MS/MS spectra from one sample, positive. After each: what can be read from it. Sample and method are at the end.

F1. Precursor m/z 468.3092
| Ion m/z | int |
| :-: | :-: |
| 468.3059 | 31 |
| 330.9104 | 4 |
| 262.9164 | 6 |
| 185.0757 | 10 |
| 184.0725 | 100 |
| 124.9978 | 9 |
Composition C22H47NO7P+; not identified further. This scan alone may not settle the call. RT 7.0 min.

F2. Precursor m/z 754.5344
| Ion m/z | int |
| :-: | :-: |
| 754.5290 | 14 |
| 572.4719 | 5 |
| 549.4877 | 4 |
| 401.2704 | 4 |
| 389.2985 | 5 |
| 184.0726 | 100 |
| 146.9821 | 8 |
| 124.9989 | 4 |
Candidate ion formulas, none certain: C40H78NNaO8P+ (score 0.40, explains 100%). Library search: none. RT 9.3 min.

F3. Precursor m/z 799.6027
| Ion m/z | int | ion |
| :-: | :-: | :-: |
| 799.5938 | 8 | precursor |
| 797.6077 | 7 |  |
| 796.6040 | 18 |  |
| 795.6033 | 19 |  |
| 790.5710 | 3 |  |
| 781.5665 | 3 |  |
| 780.5449 | 3 |  |
| 743.4961 | 4 |  |
| 737.4854 | 3 |  |
| 612.5179 | 3 |  |
| 186.0747 | 6 | C8H12NO4+ |
| 185.0753 | 12 |  |
| 184.0738 | 100 |  |
| 146.9821 | 6 |  |
Ion formula probably C44H84N2O8P+. Another ion of the same compound would help confirm this. RT 11.3 min.

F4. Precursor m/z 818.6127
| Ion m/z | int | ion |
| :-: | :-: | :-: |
| 816.5738 | 8 |  |
| 815.6788 | 10 |  |
| 814.6865 | 15 |  |
| 814.6055 | 7 |  |
| 761.6123 | 9 |  |
| 760.5849 | 7 |  |
| 630.5560 | 9 |  |
| 629.5459 | 5 |  |
| 479.2202 | 5 | C25H36O7P+ |
| 361.2705 | 8 |  |
| 186.0777 | 7 |  |
| 185.0750 | 18 |  |
| 184.0745 | 100 |  |
| 146.9804 | 12 |  |
Tentatively the lipid PC O-40:7 (C48H84NO7P, [M+H]+). This scan alone may not settle the call. RT 11.8 min.

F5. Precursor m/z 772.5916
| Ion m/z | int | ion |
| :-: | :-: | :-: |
| 770.6021 | 12 |  |
| 769.5828 | 3 |  |
| 762.5791 | 3 |  |
| 761.5920 | 8 |  |
| 760.5832 | 21 |  |
| 758.5671 | 3 |  |
| 757.5579 | 6 |  |
| 756.5508 | 8 | C42H79NO8P+ (loss of CH4) |
| 600.4943 | 2 |  |
| 599.5012 | 5 |  |
| 577.5177 | 4 |  |
| 185.0763 | 5 |  |
| 184.0734 | 100 |  |
| 146.9824 | 11 |  |
Ion formula probably C43H83NO8P+. RT 11.9 min.

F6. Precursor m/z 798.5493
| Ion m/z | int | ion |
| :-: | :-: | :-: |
| 796.6235 | 11 |  |
| 796.5168 | 11 |  |
| 795.6084 | 11 |  |
| 795.5151 | 17 |  |
| 794.6016 | 19 |  |
| 794.5021 | 9 |  |
| 782.5703 | 8 |  |
| 761.5865 | 7 |  |
| 339.2920 | 7 |  |
| 337.2702 | 8 |  |
| 195.0040 | 12 | C5H8O6P+ |
| 185.0760 | 10 |  |
| 184.0744 | 100 |  |
| 146.9815 | 10 |  |
Ion formula probably C40H81NO12P+. RT 12.3 min.

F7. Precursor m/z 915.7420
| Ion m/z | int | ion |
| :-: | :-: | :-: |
| 851.5480 | 3 |  |
| 783.5736 | 6 |  |
| 782.5654 | 11 |  |
| 723.4971 | 9 |  |
| 599.5077 | 8 | C39H67O4+ |
| 578.5120 | 3 |  |
| 577.5289 | 5 | C39H70NaO+ |
| 471.3688 | 4 |  |
| 470.3709 | 30 |  |
| 469.3660 | 100 |  |
| 284.0216 | 3 |  |
| 283.0151 | 4 |  |
| 184.0704 | 5 |  |
| 146.9839 | 11 |  |
Ion formula probably C58H100NaO6+. RT 12.7 min.

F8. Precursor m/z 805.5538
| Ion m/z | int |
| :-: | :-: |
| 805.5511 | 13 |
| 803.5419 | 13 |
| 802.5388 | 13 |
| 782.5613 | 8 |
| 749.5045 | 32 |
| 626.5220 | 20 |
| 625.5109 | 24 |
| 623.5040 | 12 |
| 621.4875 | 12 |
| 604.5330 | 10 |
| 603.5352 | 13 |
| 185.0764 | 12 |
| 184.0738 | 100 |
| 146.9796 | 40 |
Tentatively the lipid PC 38:7 (C46H78NO8P, [M+H]+). The selected precursor is its M+1 isotope peak. RT 13.9 min.

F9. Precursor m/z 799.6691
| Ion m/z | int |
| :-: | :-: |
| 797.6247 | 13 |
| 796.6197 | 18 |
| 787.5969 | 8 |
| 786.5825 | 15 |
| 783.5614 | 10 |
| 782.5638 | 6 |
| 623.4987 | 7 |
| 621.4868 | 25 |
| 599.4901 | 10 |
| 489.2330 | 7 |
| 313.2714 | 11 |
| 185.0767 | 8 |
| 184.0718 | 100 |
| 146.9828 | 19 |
Composition C46H92N2O6P+; not identified further. RT 15.8 min.

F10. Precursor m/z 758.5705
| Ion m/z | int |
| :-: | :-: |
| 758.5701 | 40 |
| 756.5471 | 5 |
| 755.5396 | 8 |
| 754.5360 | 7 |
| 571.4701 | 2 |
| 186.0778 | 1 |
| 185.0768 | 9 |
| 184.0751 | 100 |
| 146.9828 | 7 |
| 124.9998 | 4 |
Ion formula probably C42H81NO8P+. This spectrum alone may not be enough to confirm it. RT 16.3 min.

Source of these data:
Organism: Homo sapiens
Acquired on: maXis
Preparation in this study: Tissue sections extracted with ethyl acetate:methanol:water 2:2:1 (1 ml/g), dried, analysed by LC-MS/MS on a maXis high-resolution QTOF.
This injection: clinical group: cystic fibrosis; extract: ethyl acetate:methanol:water 2:2:1; material: lung tissue
Dataset: Cystic Fibrosis Human lung tissue
Keywords: cystic fibrosis, human tissue, lung
MassIVE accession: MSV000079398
